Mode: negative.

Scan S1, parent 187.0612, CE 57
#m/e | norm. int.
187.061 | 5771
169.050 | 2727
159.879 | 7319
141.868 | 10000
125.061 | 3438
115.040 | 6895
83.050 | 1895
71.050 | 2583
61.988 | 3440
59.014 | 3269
The ion is C8H11O5-. Observed at 147 s.

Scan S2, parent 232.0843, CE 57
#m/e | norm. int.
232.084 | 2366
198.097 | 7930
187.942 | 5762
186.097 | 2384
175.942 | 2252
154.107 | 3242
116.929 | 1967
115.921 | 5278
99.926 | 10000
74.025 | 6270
The ion is C9H15N2O3S-. The selected precursor is its M+1 isotope peak. The spectrum may be mixed. Observed at 146 s.

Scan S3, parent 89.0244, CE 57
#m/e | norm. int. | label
89.024 | 10000 | C3H5O3- precursor
59.014 | 1239 | C2H3O2- (loss of CH2O)
55.120 | 850 | 
Likely formula C3H6O3 ([M-H]-, ion C3H5O3-). This scan alone may not settle the call. Observed at 147 s.
Ranked candidates for C3H6O3 [M-H]-: cyclopropane-1,1,2-triol, OC1CC1(O)O 20% | 3-(hydroxymethyl)oxiran-2-ol, OCC1OC1O 11% | 2-(hydroxymethyl)oxiran-2-ol, OCC1(O)CO1 10% | Dihydroxyacetone, O=C(CO)CO 9% | Methoxyacetic acid, COCC(=O)O 8% | something else 42%

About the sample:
Organism or sample type: Homo sapiens
Instrument: Thermo Q Exactive HF hybrid Orbitrap
Study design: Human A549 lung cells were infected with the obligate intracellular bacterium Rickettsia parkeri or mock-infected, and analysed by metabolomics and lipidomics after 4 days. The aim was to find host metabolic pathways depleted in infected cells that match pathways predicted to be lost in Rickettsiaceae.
Strain: A549
Time: 4 days
Treatment: mock infection (DMEM only)
Material: A549 cells
This injection: genotype: Human
Study: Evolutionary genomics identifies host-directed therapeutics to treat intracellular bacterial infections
